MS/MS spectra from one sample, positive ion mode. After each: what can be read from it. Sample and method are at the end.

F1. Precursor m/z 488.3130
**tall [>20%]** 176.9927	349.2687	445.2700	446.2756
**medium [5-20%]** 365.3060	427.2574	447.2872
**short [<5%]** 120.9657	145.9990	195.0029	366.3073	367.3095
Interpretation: Likely the lipid LPE O-18:1 (C23H48NO6P, [M+Na]+). RT = 438 s

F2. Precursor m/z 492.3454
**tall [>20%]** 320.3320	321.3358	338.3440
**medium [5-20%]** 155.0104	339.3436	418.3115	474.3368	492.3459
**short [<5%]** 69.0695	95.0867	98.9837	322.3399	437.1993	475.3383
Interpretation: Peaks explained: 474.3368 C25H49NO5P+, 338.3440 C22H44NO+, 320.3320 C22H42N+. Likely the lipid LPE O-20:2 (C25H50NO6P, [M+H]+). RT = 443 s

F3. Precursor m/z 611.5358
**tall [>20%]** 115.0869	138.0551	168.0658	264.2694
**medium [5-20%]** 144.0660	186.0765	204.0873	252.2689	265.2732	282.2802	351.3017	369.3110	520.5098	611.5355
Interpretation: Main product ions: 264.2694 C18H34N+, 168.0658 C8H10NO3+, 138.0551 C7H8NO2+, 115.0869 C5H11N2O+. Best ion formula, uncertain: C36H71N2O5+. RT = 537 s.
Ranked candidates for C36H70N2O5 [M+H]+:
  CCCCCCCCCCCCCC(CC(=O)NC(CCCN)C(=O)O)OC(=O)CCCCCCCCCCCC(C)C (in silico), p=0.08
  CC(C)CCCCCCCCCCCC(=O)OC(CCCCCCCCCCC(C)C)CC(=O)NC(CCCN)C(=O)O (in silico), p=0.06
  something else, p=0.86

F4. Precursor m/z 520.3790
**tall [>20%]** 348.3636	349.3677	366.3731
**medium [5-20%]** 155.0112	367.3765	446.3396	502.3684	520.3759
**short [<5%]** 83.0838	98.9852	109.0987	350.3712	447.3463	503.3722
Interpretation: Likely the lipid LPE O-22:2 (C27H54NO6P, [M+H]+). RT = 481 s

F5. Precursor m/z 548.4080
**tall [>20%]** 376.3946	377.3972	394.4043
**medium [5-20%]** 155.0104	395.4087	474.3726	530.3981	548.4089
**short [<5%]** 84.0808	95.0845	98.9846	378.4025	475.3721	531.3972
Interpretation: Likely the lipid LPE O-24:2 (C29H58NO6P, [M+H]+). RT = 522 s

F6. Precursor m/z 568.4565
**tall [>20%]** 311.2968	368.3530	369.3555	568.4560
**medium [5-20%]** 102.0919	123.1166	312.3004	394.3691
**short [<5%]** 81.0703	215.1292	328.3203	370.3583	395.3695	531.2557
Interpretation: Ion C33H62NO6+, likely [M+H]+ of C33H61NO6; structure open. RT = 461 s.
Ranked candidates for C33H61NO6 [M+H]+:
  CCCCCCCCCCCCCCCCCC(=O)OCCN1C(C)(C)CC(OC(=O)CCC(=O)O)CC1(C)C (in silico), p=0.21
  something else, p=0.79

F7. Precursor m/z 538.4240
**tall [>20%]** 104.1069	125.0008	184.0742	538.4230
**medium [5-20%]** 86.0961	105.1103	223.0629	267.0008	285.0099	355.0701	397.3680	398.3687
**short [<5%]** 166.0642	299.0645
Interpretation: Tentatively the lipid LPC O-20:0 (C28H60NO6P, [M+H]+). RT = 503 s

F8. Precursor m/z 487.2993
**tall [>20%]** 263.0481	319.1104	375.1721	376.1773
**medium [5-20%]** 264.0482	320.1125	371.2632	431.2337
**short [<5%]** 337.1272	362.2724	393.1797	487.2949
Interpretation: [M+H]+ of C29H43O4P; best candidate, uncertain: CC(C)(C)c1cc2c(c(C(C)(C)C)c1)OP(=O)(O)Oc1c(cc(C(C)(C)C)cc1C(C)(C)C)C2. Likely class: Organic phosphoric acids and derivatives. RT = 459 s.
Ranked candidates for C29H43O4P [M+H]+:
  CC(C)(C)c1cc2c(c(C(C)(C)C)c1)OP(=O)(O)Oc1c(cc(C(C)(C)C)cc1C(C)(C)C)C2, p=0.58
  something else, p=0.42

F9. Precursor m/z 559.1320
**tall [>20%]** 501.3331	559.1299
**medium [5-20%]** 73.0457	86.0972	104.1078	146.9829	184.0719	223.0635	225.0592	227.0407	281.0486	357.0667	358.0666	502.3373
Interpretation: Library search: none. No confident formula. Low-mass fragments fit 104.1078 C5H14NO+, 86.0972 C5H12N+. RT = 502 s

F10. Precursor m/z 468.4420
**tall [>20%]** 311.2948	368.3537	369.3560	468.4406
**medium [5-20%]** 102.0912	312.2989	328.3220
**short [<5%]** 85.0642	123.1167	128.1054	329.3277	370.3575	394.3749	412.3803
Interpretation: Tentatively CCCCCCCCCCCCCCCCCC(=O)OCCN1C(C)(C)CC(O)CC1(C)C or a related isomer (C29H57NO3, [M+H]+). Likely class: Fatty Acyls. RT = 455 s.
Ranked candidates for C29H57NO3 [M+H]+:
  CCCCCCCCCCCCCCCCCC(=O)OCCN1C(C)(C)CC(O)CC1(C)C, p=0.63
  something else, p=0.37

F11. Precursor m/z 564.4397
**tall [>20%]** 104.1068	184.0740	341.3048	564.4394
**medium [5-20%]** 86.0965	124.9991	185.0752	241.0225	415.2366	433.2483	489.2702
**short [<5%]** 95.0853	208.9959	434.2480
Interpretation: Peaks explained: 341.3048 C21H41O3+, 184.0740 C5H15NO4P+, 124.9991 C2H6O4P+, 104.1068 C5H14NO+, 95.0853 C7H11+, 86.0965 C5H12N+. Ion C30H63NO6P+, likely [M+H]+ of C30H62NO6P; structure open. Likely class: Glycerophospholipids. RT = 512 s

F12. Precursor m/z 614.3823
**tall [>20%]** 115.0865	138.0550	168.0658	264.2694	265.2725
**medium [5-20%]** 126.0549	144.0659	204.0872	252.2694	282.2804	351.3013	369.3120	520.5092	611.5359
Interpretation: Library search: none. No confident formula. Low-mass fragments fit 144.0659 C6H10NO3+, 115.0865 C5H11N2O+. RT = 537 s

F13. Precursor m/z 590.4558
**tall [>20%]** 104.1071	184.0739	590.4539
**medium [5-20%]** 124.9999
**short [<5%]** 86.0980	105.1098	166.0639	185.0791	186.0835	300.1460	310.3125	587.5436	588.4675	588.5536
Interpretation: Tentatively the lipid LPC O-24:2 (C32H64NO6P, [M+H]+). RT = 529 s

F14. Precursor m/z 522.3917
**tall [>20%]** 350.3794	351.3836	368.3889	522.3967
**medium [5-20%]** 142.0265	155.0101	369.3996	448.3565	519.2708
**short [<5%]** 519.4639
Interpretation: Tentatively the lipid LPE O-22:1 (C27H56NO6P, [M+H]+). RT = 519 s

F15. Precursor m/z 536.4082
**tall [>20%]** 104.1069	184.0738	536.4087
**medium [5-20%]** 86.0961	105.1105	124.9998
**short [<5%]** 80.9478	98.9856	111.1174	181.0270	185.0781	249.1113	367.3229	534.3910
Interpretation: Peaks explained: 184.0738 C5H15NO4P+, 124.9998 C2H6O4P+, 104.1069 C5H14NO+. Tentatively the lipid LPC O-20:1 (C28H58NO6P, [M+H]+). RT = 457 s

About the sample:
Organism or sample type: Homo sapiens
Mass spectrometer: maXis
Study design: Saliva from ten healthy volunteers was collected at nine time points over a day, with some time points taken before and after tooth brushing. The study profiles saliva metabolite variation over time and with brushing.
Run details: extract: methanol; material: saliva; time: time point 6
Data set: SEED - Saliva Metabolomics
